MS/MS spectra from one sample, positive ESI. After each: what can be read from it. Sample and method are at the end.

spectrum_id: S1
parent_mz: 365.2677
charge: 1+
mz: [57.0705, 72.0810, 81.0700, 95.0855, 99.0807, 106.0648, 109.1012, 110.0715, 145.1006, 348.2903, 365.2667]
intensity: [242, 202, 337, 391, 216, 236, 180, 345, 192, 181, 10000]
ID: Ion formula probably C22H37O4+. The call may need more than this one scan. Retention time: 278 s.
Peaks:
- 365.2667 C22H37O4+ (precursor)
- 145.1006 C11H13+
- 109.1012 C8H13+
- 99.0807 C6H11O+
- 95.0855 C7H11+
- 81.0700 C6H9+
- 57.0705 C4H9+

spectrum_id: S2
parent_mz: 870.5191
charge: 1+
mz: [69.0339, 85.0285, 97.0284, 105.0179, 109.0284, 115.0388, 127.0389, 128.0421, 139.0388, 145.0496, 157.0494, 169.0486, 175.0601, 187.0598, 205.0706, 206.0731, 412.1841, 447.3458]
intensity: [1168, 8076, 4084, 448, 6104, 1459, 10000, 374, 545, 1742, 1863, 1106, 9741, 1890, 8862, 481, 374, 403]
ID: Ion C45H76NO15+, likely [M+NH4]+ of C45H72O15; structure open. Likely class: Prenol lipids. Retention time: 279 s.
Peaks:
- 447.3458 C28H47O4+
- 205.0706 C8H13O6+
- 187.0598 C8H11O5+
- 175.0601 C7H11O5+
- 169.0486 C8H9O4+
- 157.0494 C7H9O4+
- 145.0496 C6H9O4+
- 139.0388 C7H7O3+
- 127.0389 C6H7O3+
- 115.0388 C5H7O3+
- 109.0284 C6H5O2+
- 105.0179 C3H5O4+
- 97.0284 C5H5O2+
- 85.0285 C4H5O2+
- 69.0339 C4H5O+

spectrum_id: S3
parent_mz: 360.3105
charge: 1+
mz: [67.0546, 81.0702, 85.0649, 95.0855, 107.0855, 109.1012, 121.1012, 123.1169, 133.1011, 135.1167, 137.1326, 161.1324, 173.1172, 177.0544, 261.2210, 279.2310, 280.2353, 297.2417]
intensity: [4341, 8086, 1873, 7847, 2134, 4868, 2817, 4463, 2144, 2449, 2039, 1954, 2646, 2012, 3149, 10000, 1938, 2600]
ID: Ion C20H42NO4+, likely [M+NH4]+ of C20H38O4; structure open. Retention time: 279 s.
Peaks:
- 297.2417 C18H33O3+ (loss of C2H9NO)
- 279.2310 C18H31O2+ (loss of C2H11NO2)
- 261.2210 C18H29O+ (loss of C2H13NO3)
- 173.1172 C9H17O3+ (loss of C11H25NO)
- 161.1324 C12H17+ (loss of C8H25NO4)
- 137.1326 C10H17+
- 135.1167 C10H15+
- 133.1011 C10H13+
- 123.1169 C9H15+
- 121.1012 C9H13+
- 109.1012 C8H13+
- 107.0855 C8H11+
- 95.0855 C7H11+
- 85.0649 C5H9O+
- 81.0702 C6H9+
- 67.0546 C5H7+

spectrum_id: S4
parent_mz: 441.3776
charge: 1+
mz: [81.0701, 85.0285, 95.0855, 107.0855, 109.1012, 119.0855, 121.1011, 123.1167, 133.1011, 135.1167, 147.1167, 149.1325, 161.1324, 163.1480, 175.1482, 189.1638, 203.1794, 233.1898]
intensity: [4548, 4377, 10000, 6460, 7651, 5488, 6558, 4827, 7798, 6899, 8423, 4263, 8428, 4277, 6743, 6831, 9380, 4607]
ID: Candidate ion formulas, none certain: C24H49N4O3+ (100% of fragment height). The first would be C24H48N4O3 as [M+H]+. If C24H49N4O3+: fragments: 233.1898 C16H25O+, 203.1794 C15H23+, 189.1638 C14H21+, 175.1482 C13H19+, 163.1480 C12H19+, 161.1324 C12H17+, 149.1325 C11H17+, 147.1167 C11H15+, 135.1167 C10H15+, 133.1011 C10H13+, 123.1167 C9H15+, 121.1011 C9H13+, 119.0855 C9H11+, 109.1012 C8H13+, 107.0855 C8H11+, 95.0855 C7H11+, 85.0285 C4H5O2+, 81.0701 C6H9+. Retention time: 280 s.

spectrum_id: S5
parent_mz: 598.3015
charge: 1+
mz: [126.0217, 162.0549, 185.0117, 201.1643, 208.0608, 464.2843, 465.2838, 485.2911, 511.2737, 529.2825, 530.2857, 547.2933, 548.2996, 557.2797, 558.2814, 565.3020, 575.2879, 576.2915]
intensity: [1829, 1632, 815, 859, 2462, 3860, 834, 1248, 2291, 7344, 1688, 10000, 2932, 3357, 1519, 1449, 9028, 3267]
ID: Unassigned. Retention time: 280 s.

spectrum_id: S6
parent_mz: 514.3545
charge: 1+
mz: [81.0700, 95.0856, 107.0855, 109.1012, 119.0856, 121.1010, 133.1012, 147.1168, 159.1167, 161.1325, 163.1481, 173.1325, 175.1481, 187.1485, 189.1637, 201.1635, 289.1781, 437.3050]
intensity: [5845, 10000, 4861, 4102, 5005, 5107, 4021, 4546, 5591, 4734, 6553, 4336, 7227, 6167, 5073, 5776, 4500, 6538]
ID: Ion formula probably C31H48NO5+. A better scan would help confirm this. Retention time: 281 s.
Peaks:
- 437.3050 C29H41O3+ (loss of C2H7NO2)
- 289.1781 C18H25O3+
- 201.1635 C15H21+
- 189.1637 C14H21+
- 187.1485 C14H19+
- 175.1481 C13H19+
- 173.1325 C13H17+
- 163.1481 C12H19+
- 161.1325 C12H17+
- 159.1167 C12H15+
- 147.1168 C11H15+
- 133.1012 C10H13+
- 121.1010 C9H13+
- 119.0856 C9H11+
- 109.1012 C8H13+
- 107.0855 C8H11+
- 95.0856 C7H11+
- 81.0700 C6H9+

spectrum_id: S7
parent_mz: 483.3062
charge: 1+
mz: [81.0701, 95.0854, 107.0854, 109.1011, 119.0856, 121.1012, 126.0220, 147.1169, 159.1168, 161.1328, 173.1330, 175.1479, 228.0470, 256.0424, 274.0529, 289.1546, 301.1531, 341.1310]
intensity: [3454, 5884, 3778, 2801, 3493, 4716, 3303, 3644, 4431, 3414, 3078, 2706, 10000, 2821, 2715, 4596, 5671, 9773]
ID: By mass alone: 173.1330 C13H17+, 161.1328 C12H17+, 159.1168 C12H15+, 147.1169 C11H15+, 121.1012 C9H13+, 119.0856 C9H11+, 109.1011 C8H13+, 107.0854 C8H11+, 95.0854 C7H11+, 81.0701 C6H9+. Retention time: 282 s.

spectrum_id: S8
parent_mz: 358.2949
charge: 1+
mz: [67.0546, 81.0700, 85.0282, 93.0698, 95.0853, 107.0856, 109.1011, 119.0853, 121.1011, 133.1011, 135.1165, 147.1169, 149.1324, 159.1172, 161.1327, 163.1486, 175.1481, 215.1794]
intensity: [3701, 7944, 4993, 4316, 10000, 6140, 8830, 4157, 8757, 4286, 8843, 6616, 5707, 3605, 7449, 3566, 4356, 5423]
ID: The ion is C20H40NO4+. A better scan would help confirm this. Retention time: 283 s.
Peaks:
- 175.1481 C13H19+ (loss of C7H21NO4)
- 163.1486 C12H19+ (loss of C8H21NO4)
- 161.1327 C12H17+ (loss of C8H23NO4)
- 159.1172 C12H15+ (loss of C8H25NO4)
- 149.1324 C11H17+
- 147.1169 C11H15+
- 135.1165 C10H15+
- 133.1011 C10H13+
- 121.1011 C9H13+
- 119.0853 C9H11+
- 109.1011 C8H13+
- 107.0856 C8H11+
- 95.0853 C7H11+
- 93.0698 C7H9+
- 85.0282 C4H5O2+
- 81.0700 C6H9+
- 67.0546 C5H7+

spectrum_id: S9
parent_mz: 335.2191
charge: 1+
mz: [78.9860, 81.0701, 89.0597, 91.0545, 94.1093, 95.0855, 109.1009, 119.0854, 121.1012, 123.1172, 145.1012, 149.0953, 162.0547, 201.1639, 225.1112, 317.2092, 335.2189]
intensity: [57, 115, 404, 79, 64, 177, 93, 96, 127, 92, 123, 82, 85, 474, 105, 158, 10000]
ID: Ion formula probably C18H32NaO4+. Retention time: 283 s.
Peaks:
- 335.2189 C18H32NaO4+ (precursor)
- 317.2092 C18H30NaO3+ (loss of H2O)
- 201.1639 C15H21+ (loss of C3H11NaO4)
- 149.0953 C10H13O+ (loss of C8H19NaO3)
- 145.1012 C11H13+ (loss of C7H19NaO4)
- 123.1172 C9H15+
- 121.1012 C9H13+
- 119.0854 C9H11+
- 109.1009 C8H13+
- 95.0855 C7H11+
- 91.0545 C7H7+
- 81.0701 C6H9+

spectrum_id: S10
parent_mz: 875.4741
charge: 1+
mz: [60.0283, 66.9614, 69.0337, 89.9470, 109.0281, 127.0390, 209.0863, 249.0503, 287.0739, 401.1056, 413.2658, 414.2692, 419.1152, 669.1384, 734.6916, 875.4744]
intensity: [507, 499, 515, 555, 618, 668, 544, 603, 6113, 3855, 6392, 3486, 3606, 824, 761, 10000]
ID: Ion formula probably C45H72NaO15+. Retention time: 284 s.
Peaks:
- 875.4744 C45H72NaO15+ (precursor)
- 419.1152 C15H24NaO12+
- 413.2658 C24H38NaO4+
- 287.0739 C10H16NaO8+
- 127.0390 C6H7O3+
- 109.0281 C6H5O2+
- 69.0337 C4H5O+

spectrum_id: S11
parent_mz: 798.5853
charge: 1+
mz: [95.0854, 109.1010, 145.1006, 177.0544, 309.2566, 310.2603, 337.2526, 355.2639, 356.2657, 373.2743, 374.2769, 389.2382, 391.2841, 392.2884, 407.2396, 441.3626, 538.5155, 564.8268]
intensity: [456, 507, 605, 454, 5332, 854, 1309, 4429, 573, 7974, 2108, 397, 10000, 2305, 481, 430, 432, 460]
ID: [2M+NH4]+ of C24H38O4; a weak lead is 12-Ketolithocholic acid, CC(CCC(=O)O)C1CCC2C3CCC4CC(O)CCC4(C)C3CC(=O)C12C or something close to it. This ion alone may not settle the call. Retention time: 285 s.
Peaks:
- 391.2841 C24H39O4+
- 373.2743 C24H37O3+
- 355.2639 C24H35O2+
- 337.2526 C24H33O+
- 309.2566 C23H33+
- 177.0544 C10H9O3+
- 145.1006 C11H13+
- 109.1010 C8H13+
- 95.0854 C7H11+

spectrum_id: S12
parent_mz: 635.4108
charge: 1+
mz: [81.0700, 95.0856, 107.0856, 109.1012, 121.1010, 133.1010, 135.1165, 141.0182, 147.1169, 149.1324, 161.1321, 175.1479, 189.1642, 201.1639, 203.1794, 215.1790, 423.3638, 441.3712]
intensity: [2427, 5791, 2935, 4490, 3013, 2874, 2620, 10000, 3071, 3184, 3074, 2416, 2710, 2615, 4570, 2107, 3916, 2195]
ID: Ion C36H59O9+, likely [M+H]+ of C36H58O9; structure open. Retention time: 286 s.
Chance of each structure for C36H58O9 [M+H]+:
- soyasapogenol B 3-O-beta-glucuronide, CC1(C)CC(O)C2(C)CCC3(C)C(=CCC4C5(C)CCC(OC6OC(C(=O)O)C(O)C(O)C6O)C(C)(CO)C5CCC43C)C2C1: 0.17
- none of these: 0.83
Peaks:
- 441.3712 C30H49O2+ (loss of C6H10O7)
- 423.3638 C30H47O+
- 215.1790 C16H23+
- 203.1794 C15H23+
- 201.1639 C15H21+
- 189.1642 C14H21+
- 175.1479 C13H19+
- 161.1321 C12H17+
- 149.1324 C11H17+
- 147.1169 C11H15+
- 141.0182 C6H5O4+
- 135.1165 C10H15+
- 133.1010 C10H13+
- 121.1010 C9H13+
- 109.1012 C8H13+
- 107.0856 C8H11+
- 95.0856 C7H11+
- 81.0700 C6H9+

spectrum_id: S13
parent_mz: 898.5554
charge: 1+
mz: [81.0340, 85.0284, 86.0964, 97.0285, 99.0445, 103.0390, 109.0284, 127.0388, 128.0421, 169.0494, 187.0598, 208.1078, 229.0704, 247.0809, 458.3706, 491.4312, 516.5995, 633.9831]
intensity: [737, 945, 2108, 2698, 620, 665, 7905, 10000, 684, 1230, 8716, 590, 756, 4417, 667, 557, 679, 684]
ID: Ion formula probably C47H80NO15+. Retention time: 287 s.
Peaks:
- 491.4312 C28H59O6+
- 247.0809 C10H15O7+
- 229.0704 C10H13O6+
- 187.0598 C8H11O5+
- 169.0494 C8H9O4+
- 127.0388 C6H7O3+
- 109.0284 C6H5O2+
- 103.0390 C4H7O3+
- 99.0445 C5H7O2+
- 97.0285 C5H5O2+
- 85.0284 C4H5O2+
- 81.0340 C5H5O+

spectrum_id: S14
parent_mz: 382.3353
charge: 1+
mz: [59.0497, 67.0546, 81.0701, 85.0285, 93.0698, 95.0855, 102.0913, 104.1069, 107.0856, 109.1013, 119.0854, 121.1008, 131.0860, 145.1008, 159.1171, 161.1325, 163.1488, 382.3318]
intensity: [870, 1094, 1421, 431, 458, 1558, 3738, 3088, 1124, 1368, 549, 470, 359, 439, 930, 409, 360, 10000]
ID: By mass alone: 163.1488 C12H19+, 161.1325 C12H17+, 159.1171 C12H15+, 145.1008 C11H13+, 131.0860 C10H11+, 121.1008 C9H13+, 119.0854 C9H11+, 109.1013 C8H13+, 107.0856 C8H11+, 104.1069 C5H14NO+, 95.0855 C7H11+, 93.0698 C7H9+, 85.0285 C4H5O2+, 81.0701 C6H9+, 67.0546 C5H7+, 59.0497 C3H7O+. Retention time: 287 s.

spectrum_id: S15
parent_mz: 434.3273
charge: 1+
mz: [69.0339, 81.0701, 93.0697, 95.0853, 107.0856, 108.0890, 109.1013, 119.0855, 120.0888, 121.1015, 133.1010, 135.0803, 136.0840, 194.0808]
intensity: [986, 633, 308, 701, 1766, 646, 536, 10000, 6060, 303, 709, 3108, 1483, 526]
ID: The ion is C26H44NO4+. A better scan would help confirm this. Retention time: 288 s.
Peaks:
- 194.0808 C10H12NO3+
- 135.0803 C9H11O+
- 133.1010 C10H13+
- 119.0855 C9H11+
- 109.1013 C8H13+
- 107.0856 C8H11+
- 95.0853 C7H11+
- 81.0701 C6H9+
- 69.0339 C4H5O+

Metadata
Organism: Mus musculus
Instrument: Q Exactive
Study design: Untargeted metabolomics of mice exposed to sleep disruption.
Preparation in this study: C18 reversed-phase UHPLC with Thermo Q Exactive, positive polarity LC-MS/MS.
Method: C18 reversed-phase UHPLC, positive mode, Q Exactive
Strain: C57BL/6N
Treatment: sleep disruption (group not specified)
Title: ONR MouseStudy
Keywords: Sleep disruption
